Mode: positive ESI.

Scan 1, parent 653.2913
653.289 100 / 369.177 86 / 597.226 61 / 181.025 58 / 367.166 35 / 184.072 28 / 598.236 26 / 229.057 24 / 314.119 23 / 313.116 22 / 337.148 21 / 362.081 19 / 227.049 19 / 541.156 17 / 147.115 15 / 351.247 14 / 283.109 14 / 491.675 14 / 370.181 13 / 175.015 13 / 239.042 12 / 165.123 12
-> Losses from the precursor: C4H8 to 597.226. It comes off at 511 s.

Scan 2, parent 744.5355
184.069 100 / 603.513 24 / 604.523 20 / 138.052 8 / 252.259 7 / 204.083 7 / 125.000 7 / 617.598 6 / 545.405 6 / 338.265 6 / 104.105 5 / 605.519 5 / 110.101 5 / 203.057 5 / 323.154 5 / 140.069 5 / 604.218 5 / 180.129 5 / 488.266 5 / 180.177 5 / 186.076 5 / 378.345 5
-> Losses from the precursor: C2H8NO4P to 603.513. By mass alone: 104.105 C5H14NO+. Formula candidates: C42H75NNaO8+ 0.08. It comes off at 525 s.

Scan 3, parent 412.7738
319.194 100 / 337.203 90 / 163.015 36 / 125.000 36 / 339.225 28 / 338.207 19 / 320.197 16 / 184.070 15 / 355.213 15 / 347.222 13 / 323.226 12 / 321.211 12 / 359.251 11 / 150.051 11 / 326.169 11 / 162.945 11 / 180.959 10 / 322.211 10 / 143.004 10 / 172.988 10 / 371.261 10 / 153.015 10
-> No confident match or formula. It comes off at 528 s.

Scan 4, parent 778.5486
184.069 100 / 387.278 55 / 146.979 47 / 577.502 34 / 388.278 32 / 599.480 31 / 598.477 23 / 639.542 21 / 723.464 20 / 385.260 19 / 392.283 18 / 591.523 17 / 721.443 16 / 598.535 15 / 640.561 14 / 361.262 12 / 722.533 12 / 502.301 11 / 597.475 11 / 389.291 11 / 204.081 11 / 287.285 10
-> Unknown. It comes off at 576 s.

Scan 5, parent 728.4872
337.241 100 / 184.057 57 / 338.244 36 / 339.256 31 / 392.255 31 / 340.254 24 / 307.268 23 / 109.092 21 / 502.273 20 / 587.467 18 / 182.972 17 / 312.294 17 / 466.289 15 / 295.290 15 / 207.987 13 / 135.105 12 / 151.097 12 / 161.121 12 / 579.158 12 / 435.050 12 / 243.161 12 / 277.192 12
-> Losses from the precursor: C2H8NO4P to 587.467. It comes off at 585 s.

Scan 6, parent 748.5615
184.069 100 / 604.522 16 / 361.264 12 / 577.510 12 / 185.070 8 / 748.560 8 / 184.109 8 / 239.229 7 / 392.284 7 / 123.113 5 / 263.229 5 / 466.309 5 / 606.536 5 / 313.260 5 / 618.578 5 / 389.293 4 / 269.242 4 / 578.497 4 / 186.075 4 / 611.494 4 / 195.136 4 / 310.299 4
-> Tentative composition C44H79NO6P+. Much of the strong signal is not assigned to this ion. It comes off at 590 s.

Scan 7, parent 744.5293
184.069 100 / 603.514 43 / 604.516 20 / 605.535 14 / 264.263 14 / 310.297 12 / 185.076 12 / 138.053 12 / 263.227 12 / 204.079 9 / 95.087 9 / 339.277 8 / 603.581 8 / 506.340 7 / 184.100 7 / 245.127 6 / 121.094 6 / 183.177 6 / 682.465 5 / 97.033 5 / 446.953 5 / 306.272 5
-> Losses from the precursor: C2H8NO4P to 603.514. It comes off at 593 s.

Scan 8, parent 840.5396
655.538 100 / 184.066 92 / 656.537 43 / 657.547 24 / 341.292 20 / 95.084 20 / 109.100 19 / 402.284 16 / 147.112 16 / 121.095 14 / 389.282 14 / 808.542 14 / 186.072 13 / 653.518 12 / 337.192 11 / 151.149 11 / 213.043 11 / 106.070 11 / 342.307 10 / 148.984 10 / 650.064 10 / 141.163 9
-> By mass alone: 151.149 C11H19+, 141.163 C10H21+. It comes off at 620 s.

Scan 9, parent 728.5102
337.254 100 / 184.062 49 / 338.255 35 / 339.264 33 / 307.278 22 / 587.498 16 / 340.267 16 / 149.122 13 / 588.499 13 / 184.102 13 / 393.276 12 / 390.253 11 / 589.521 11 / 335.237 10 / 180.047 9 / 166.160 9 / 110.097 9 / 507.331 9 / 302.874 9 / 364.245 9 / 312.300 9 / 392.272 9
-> By mass alone: 110.097 C7H12N+. It comes off at 621 s.

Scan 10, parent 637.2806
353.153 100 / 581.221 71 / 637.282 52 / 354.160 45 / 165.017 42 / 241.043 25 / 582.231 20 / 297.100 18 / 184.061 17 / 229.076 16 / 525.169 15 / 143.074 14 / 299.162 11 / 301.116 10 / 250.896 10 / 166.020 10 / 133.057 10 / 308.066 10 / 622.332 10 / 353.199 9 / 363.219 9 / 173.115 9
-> Losses from the precursor: C4H8 to 581.221. It comes off at 623 s.

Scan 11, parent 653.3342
653.333 100 = C33H50N4NaO6S+ (precursor) / 367.199 16 / 597.273 15 = C29H42N4NaO6S+ (C4H8 lost) / 353.187 8 / 598.276 7 / 337.192 6 / 447.169 6 / 227.081 5 / 311.141 5 / 161.039 5 / 281.132 4 / 282.280 4 = C18H36NO+ / 255.080 3 / 149.040 3 = C7H10NaS+ / 599.281 3 / 385.215 3 / 621.305 3 = C32H46N4NaO5S+ (CH4O lost) / 297.125 3 / 159.084 3 / 219.177 3 = C12H27OS+ / 241.098 3 / 265.145 3
-> C33H50N4NaO6S+; most likely C33H50N4O6S as [M+Na]+. No structure assigned. It comes off at 626 s.
Ranked candidates for C33H50N4O6S [M+Na]+: 0.46 Remikiren, CC(C)(C)S(=O)(=O)CC(Cc1ccccc1)C(=O)NC(Cc1cnc[nH]1)C(=O)NC(CC1CCCCC1)C(O)C(O)C1CC1; 0.54 something else

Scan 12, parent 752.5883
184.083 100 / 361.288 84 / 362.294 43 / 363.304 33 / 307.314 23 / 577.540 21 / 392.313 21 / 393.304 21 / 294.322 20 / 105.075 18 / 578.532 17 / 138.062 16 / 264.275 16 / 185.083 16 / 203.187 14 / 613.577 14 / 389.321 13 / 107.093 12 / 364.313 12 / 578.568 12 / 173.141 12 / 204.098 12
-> Unknown. It comes off at 629 s.

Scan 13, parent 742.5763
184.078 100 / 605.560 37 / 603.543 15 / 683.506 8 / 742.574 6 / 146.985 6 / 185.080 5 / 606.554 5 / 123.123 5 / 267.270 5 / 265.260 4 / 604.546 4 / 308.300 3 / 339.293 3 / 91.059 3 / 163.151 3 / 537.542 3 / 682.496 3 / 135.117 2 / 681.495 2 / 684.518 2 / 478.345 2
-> Tentative composition C42H81NO7P+. This scan alone may not settle the call. Much of the strong signal is not assigned to this ion. It comes off at 657 s.

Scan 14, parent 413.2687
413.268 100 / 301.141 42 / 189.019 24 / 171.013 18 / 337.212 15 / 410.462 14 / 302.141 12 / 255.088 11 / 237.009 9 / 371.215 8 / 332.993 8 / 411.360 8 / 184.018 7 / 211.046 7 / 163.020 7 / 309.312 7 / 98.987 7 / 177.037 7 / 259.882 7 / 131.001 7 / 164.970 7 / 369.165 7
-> Composition C24H38NaO4+; not identified further. This scan alone may not settle the call. It comes off at 671 s.

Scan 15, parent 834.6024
184.076 100 = C12H10NO+ / 146.984 62 = C4H4O4P+ / 834.599 37 = C48H85NO8P+ (precursor) / 775.529 36 = C45H76O8P+ (C3H9N lost) / 651.540 34 / 652.537 17 = C39H75NO4P+ / 776.536 14 / 629.551 13 = C41H73O4+ / 832.578 9 / 575.510 8 / 630.559 8 / 185.079 7 / 652.633 7 = C45H82NO+ / 605.558 6 = C36H78O4P+ / 341.312 6 / 147.986 6 / 649.517 6 / 163.152 5 / 747.482 5 / 517.255 5 / 551.839 5 / 121.103 5
-> Tentatively the lipid PC 40:6 (C48H84NO8P, [M+H]+). This scan alone may not settle the call. It comes off at 676 s.

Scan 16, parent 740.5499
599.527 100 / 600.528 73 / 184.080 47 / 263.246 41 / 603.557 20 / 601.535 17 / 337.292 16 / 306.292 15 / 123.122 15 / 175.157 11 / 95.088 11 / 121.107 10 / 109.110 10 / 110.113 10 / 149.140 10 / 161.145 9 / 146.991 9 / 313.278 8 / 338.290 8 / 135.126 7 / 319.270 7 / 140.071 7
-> Losses from the precursor: C2H8NO4P to 599.527. By mass alone: 149.140 C5H17N4O+. It comes off at 695 s.

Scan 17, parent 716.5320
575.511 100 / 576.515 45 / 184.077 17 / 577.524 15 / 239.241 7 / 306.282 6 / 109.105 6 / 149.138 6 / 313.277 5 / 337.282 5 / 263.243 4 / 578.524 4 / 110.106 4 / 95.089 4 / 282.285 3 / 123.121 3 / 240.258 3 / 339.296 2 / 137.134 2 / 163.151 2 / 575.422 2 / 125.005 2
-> Losses from the precursor: C2H8NO4P to 575.511. By mass alone: 149.138 C5H17N4O+. It comes off at 722 s.

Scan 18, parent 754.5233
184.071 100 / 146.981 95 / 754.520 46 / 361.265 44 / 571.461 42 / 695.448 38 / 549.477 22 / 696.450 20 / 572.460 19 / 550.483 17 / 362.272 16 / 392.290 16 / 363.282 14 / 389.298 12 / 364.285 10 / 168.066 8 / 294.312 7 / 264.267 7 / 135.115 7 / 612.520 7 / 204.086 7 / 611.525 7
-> Losses from the precursor: C3H9N to 695.448. It comes off at 724 s.

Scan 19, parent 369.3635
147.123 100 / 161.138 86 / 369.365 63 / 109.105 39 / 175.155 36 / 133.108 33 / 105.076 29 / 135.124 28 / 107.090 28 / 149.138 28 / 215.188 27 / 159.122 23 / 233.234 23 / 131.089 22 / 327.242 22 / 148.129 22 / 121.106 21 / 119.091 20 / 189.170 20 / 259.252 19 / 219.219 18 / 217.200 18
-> By mass alone: 161.138 C6H17N4O+, 159.122 C6H15N4O+, 149.138 C5H17N4O+, 147.123 C5H15N4O+. It comes off at 728 s.

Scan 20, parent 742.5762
184.085 100 / 601.550 78 / 602.552 43 = C39H72NO3+ / 603.560 28 / 605.580 20 / 604.563 13 / 339.309 9 / 599.532 7 / 263.253 6 / 135.128 6 / 306.293 6 / 95.091 6 / 337.294 5 / 308.309 5 / 123.125 5 / 109.110 5 / 606.578 5 = C39H76NO3+ / 265.269 4 / 153.137 4 / 175.158 4 / 163.158 4 / 413.290 4
-> C42H81NO7P+; most likely C42H80NO7P as [M+H]+. No structure assigned. It comes off at 730 s.

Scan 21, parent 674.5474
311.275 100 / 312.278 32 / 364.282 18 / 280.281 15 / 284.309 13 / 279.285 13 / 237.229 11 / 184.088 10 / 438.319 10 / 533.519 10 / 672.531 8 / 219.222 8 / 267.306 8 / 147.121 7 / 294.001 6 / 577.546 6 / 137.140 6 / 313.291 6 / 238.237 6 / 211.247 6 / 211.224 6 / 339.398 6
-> Formula candidates: C38H77NO6P+ 0.36. It comes off at 734 s.

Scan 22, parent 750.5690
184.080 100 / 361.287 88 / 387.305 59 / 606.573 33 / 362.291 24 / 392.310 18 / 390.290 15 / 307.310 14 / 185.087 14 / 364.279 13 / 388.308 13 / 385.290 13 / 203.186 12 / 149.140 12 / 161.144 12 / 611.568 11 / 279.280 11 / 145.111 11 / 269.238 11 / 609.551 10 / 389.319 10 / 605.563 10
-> By mass alone: 149.140 C5H17N4O+. It comes off at 743 s.

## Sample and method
Species: Homo sapiens
MS platform: maXis
Study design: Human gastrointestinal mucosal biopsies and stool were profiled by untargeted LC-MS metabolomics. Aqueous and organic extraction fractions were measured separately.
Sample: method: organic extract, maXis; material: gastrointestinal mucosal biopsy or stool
Title: Human dataset
Tags: Human, Gastrointestinal tract
Accession: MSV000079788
